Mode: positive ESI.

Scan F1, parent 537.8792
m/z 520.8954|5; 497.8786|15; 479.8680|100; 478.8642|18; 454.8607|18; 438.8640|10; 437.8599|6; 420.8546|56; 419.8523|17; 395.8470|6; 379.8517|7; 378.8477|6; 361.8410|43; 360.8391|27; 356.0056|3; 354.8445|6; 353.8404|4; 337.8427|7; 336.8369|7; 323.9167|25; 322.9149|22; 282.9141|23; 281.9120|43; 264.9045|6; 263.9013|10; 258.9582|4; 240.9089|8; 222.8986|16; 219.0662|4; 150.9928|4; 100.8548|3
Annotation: Reads as inorganic or metal-containing ion. Elutes at 16.6 min.

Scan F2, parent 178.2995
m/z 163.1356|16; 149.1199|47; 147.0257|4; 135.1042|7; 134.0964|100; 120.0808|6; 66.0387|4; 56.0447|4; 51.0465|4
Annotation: No annotation. Elutes at 16.6 min.

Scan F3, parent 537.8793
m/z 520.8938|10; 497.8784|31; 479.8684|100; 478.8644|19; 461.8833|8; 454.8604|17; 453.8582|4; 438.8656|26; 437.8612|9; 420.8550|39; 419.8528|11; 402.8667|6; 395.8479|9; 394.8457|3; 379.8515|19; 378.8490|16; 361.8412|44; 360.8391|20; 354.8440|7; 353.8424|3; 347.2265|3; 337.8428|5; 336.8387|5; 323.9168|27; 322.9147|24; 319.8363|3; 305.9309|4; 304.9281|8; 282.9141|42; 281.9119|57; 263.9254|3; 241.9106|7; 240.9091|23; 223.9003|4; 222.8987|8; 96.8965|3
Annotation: Reads as inorganic or metal-containing ion. Elutes at 16.6 min.

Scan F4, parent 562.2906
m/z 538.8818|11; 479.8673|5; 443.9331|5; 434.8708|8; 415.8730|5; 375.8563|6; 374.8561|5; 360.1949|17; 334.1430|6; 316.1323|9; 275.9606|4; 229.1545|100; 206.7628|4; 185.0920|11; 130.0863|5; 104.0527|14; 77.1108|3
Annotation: Ion C24H44N5O8S+, likely [M+H]+ of C24H43N5O8S; structure open. This scan alone may not settle the call. Elutes at 16.7 min.
Assigned peaks: 104.0527: C4H10NS+; 130.0863: C6H12NO2+; 185.0920: C8H13N2O3+; 229.1545: C11H21N2O3+; 316.1323: C13H22N3O4S+; 334.1430: C13H24N3O5S+; 360.1949: C16H30N3O4S+

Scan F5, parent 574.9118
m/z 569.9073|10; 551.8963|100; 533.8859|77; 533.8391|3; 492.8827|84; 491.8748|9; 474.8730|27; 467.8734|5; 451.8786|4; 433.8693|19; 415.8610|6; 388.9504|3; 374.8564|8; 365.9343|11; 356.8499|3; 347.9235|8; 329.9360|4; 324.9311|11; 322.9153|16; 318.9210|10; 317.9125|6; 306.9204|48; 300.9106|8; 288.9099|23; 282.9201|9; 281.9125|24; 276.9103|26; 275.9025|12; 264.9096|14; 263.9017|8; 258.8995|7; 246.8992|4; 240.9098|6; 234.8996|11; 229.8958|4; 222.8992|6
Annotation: Reads as inorganic or metal-containing ion. Elutes at 16.6 min.

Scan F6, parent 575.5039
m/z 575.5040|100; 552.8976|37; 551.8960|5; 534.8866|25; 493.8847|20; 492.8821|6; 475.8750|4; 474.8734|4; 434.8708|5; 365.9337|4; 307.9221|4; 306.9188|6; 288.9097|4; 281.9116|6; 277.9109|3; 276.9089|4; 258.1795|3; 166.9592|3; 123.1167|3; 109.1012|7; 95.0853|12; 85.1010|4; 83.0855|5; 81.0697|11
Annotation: Reads as inorganic or metal-containing ion. Elutes at 16.6 min.

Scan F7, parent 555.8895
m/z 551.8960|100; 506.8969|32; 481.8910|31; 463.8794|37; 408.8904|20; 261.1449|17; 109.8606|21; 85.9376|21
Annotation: Reads as inorganic or metal-containing ion. Elutes at 16.6 min.

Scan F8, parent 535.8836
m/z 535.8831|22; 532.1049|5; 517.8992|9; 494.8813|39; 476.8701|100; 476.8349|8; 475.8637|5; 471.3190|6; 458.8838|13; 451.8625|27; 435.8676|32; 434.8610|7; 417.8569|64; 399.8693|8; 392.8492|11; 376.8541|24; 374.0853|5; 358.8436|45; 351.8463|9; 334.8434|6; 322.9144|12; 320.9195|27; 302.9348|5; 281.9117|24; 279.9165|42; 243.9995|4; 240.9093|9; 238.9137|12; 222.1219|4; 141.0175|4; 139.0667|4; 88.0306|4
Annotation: Reads as inorganic or metal-containing ion. Elutes at 16.7 min.

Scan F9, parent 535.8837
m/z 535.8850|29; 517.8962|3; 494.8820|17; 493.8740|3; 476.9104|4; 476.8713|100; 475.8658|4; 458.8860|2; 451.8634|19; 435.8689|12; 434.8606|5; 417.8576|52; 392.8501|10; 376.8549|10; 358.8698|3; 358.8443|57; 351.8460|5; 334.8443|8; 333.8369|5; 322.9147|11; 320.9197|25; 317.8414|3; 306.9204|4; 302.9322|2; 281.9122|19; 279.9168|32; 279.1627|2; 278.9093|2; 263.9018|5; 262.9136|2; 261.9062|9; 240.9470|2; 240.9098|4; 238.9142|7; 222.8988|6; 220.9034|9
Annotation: Reads as inorganic or metal-containing ion. Elutes at 16.7 min.

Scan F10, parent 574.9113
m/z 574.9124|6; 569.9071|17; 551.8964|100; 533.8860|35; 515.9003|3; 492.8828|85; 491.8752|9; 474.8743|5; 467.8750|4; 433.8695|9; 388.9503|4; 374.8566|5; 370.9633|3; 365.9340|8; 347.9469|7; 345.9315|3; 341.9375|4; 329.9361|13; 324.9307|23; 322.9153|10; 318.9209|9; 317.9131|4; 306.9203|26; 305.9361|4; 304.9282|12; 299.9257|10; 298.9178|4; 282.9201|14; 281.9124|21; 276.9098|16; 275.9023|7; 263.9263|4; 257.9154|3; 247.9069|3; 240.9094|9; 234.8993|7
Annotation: Reads as inorganic or metal-containing ion. Elutes at 16.7 min.

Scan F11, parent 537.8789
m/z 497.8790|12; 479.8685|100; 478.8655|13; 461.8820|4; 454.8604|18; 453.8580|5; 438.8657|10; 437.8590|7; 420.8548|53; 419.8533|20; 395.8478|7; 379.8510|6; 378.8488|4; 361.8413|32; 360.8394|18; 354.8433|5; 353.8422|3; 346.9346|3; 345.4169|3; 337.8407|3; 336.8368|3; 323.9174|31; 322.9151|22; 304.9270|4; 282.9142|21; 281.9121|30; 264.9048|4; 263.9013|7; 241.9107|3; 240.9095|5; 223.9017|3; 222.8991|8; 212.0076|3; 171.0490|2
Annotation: Reads as inorganic or metal-containing ion. Elutes at 16.7 min.

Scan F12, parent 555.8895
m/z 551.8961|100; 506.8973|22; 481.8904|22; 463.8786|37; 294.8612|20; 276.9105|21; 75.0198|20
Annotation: Reads as inorganic or metal-containing ion. Elutes at 16.7 min.

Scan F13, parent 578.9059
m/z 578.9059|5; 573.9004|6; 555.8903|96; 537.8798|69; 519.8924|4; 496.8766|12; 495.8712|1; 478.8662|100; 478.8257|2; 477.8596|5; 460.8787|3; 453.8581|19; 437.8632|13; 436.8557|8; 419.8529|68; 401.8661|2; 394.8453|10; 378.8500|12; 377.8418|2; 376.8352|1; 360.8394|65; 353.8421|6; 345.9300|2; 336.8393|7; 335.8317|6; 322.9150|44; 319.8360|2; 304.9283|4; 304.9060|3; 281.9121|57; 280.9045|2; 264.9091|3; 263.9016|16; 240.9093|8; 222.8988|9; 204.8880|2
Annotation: Reads as inorganic or metal-containing ion. Elutes at 16.6 min.

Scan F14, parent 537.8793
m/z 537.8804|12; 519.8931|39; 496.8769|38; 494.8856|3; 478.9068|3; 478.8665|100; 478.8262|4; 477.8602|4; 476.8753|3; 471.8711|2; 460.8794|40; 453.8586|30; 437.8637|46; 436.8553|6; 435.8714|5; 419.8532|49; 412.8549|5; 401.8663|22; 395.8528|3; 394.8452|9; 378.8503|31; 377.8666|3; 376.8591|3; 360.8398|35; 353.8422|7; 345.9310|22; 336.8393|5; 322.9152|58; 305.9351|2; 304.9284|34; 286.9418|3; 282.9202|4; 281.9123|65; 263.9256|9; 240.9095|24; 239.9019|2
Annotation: Reads as inorganic or metal-containing ion. Elutes at 16.6 min.

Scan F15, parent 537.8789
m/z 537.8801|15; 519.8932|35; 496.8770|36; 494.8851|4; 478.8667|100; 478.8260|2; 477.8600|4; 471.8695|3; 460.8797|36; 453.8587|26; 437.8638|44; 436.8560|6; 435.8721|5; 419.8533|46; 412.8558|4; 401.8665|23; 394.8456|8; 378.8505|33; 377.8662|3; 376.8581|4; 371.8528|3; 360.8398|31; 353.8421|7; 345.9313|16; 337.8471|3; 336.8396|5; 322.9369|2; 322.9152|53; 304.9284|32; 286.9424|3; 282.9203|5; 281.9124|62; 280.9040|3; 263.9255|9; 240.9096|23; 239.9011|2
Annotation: Reads as inorganic or metal-containing ion. Elutes at 16.7 min.

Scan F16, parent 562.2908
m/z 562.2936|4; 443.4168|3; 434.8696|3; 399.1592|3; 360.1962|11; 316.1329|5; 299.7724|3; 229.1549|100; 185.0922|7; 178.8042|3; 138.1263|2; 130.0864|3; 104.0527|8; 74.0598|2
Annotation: Ion C24H44N5O8S+, likely [M+H]+ of C24H43N5O8S; structure open. This scan alone may not settle the call. Elutes at 16.6 min.
Assigned peaks: 104.0527: C4H10NS+; 185.0922: C8H13N2O3+; 229.1549: C11H21N2O3+; 316.1329: C13H22N3O4S+; 562.2936: C24H44N5O8S+ precursor

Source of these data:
Mass spectrometer: Orbitrap Fusion Lumos
Preparation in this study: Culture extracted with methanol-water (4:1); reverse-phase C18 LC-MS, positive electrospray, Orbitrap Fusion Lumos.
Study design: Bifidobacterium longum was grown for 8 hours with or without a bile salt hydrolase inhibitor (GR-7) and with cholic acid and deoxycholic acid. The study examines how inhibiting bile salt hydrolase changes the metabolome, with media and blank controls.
Sample metadata: run type: medium control; material: culture; treatment: cholic acid and deoxycholic acid without GR-7; method: C18 reverse phase, positive ESI, Orbitrap Fusion Lumos; extract: methanol-water (4:1)
Project: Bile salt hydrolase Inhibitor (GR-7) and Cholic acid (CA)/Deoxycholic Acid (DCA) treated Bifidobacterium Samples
